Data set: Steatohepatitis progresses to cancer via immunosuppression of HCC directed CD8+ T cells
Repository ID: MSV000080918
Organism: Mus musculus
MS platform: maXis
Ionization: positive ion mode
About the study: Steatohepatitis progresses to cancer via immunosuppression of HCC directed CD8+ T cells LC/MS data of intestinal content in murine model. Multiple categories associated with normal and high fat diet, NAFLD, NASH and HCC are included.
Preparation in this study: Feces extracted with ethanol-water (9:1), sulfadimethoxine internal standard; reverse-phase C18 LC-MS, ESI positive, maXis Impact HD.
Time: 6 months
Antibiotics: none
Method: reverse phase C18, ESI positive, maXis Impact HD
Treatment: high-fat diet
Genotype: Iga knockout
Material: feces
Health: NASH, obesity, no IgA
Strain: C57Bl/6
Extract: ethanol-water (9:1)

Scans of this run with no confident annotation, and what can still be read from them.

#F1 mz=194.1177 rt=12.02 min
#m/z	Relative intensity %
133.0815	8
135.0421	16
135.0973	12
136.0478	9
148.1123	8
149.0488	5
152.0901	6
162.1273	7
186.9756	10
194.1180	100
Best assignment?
C11H16NO2+; most likely C11H15NO2 as [M+H]+. No structure assigned.

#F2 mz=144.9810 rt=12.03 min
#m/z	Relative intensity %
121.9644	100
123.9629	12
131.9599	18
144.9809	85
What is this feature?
Likely inorganic or metal-containing ion. Estimated probability 0.80.

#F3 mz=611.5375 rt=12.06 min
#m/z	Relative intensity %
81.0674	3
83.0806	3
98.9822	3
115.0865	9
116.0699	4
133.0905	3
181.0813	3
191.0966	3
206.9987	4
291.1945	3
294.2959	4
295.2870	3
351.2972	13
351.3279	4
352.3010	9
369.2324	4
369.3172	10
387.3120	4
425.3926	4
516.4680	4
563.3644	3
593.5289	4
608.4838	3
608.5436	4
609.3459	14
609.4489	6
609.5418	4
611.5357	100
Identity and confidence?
The ion is C36H71N2O5+. A better scan would help confirm this.

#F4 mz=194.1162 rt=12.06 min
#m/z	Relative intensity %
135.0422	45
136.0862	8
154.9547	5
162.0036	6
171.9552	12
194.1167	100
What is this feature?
Precursor loses C3H9N to 135.0422. Small ions: 136.0862 C7H10N3+.

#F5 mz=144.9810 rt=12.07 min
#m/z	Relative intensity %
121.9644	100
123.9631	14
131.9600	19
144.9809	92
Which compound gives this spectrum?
Likely inorganic or metal-containing ion. Estimated probability 0.80.

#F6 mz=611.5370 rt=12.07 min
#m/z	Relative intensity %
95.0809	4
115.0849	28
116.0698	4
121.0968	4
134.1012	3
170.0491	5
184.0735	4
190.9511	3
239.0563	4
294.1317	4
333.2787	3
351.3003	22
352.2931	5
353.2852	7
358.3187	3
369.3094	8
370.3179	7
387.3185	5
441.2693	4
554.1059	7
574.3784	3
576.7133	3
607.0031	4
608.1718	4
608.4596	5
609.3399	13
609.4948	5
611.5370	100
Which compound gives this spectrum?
Small ions: 121.0968 C4H13N2O2+, 116.0698 C5H10NO2+.

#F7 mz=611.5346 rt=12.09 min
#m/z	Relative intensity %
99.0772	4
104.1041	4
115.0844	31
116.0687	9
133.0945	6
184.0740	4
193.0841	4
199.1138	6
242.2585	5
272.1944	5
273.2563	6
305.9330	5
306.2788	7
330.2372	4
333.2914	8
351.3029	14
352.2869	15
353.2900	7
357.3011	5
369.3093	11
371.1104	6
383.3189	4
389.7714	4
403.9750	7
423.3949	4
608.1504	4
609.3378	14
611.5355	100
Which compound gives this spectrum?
Best ion formula, uncertain: C36H71N2O5+.

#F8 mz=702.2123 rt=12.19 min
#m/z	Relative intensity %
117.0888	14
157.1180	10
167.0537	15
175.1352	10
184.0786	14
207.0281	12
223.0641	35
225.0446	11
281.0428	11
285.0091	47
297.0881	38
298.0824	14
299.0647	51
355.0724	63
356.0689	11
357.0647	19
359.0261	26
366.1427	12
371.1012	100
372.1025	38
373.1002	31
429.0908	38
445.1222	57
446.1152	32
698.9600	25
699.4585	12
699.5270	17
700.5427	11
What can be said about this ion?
Likely siloxane background ion. Estimated probability 0.95.

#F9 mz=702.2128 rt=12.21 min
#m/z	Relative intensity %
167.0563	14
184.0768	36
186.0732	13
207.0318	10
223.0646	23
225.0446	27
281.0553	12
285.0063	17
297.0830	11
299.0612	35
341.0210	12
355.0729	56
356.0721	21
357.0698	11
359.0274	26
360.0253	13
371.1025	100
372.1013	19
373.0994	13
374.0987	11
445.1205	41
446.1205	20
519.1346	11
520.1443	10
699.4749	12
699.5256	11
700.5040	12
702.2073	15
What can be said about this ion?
Likely siloxane background ion. A better scan would help confirm this. Estimated probability 0.93.

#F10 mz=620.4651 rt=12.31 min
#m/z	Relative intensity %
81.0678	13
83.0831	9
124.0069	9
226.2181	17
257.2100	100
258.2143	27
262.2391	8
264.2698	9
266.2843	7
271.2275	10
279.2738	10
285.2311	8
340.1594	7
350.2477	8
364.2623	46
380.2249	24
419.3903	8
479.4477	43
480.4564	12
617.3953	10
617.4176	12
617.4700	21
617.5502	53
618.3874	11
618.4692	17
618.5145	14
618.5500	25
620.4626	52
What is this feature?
Likely the lipid PE O-28:1 (C33H66NO7P, [M+H]+).

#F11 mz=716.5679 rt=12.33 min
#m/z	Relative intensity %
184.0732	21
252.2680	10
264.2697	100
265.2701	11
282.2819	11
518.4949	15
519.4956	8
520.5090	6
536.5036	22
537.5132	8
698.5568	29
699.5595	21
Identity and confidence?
The ion is C40H78NO9+. A better scan would help confirm this.

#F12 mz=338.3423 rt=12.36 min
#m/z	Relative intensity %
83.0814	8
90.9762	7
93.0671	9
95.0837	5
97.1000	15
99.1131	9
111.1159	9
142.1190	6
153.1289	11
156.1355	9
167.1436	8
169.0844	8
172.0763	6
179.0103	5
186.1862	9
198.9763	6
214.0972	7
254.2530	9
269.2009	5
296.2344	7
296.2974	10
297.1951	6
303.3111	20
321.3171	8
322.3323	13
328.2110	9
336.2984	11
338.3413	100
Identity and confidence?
Best ion formula, uncertain: C22H44NO+.

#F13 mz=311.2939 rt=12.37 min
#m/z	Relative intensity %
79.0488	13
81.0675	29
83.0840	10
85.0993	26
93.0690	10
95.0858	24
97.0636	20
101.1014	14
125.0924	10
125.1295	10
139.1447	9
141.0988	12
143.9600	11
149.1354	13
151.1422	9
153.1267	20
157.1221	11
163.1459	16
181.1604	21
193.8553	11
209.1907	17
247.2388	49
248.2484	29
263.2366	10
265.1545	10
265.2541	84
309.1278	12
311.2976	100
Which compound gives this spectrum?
Small ions: 157.1221 C9H17O2+, 153.1267 C10H17O+, 95.0858 C7H11+, 93.0690 C7H9+.

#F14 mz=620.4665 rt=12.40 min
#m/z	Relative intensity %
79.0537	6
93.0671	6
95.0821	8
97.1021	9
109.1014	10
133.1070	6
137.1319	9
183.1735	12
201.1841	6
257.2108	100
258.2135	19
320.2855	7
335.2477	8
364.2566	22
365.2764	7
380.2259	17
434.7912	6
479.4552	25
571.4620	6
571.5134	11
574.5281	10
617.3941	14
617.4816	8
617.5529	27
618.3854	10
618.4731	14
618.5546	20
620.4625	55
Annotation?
Best ion formula, uncertain: C33H67NO7P+.

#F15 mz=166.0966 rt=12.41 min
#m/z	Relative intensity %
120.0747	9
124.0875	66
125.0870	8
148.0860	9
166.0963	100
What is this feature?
C8H12N3O+; most likely C8H11N3O as [M+H]+. No structure assigned.

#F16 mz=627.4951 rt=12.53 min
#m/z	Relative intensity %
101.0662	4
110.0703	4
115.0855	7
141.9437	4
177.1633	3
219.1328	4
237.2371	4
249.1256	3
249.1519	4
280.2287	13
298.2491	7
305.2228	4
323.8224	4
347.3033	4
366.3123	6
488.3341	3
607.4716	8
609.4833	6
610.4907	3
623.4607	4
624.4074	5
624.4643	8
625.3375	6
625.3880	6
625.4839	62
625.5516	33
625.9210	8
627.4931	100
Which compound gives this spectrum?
Best ion formula, uncertain: C38H68NaO5+. Another ion of the same compound would help confirm this.

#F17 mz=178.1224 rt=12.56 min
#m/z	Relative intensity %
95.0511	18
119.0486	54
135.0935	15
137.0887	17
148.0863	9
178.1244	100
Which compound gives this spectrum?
Precursor loses C3H9N to 119.0486. Small ions: 148.0863 C8H10N3+.

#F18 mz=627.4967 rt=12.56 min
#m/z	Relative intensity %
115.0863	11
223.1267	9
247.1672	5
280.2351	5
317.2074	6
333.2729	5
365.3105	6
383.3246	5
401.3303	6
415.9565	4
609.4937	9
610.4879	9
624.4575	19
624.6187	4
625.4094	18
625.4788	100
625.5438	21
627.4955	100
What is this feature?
Best ion formula, uncertain: C38H68NaO5+. Another ion of the same compound would help confirm this.

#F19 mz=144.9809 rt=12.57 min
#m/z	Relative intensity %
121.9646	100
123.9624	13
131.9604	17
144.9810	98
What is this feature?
Likely inorganic or metal-containing ion. Estimated probability 0.80.
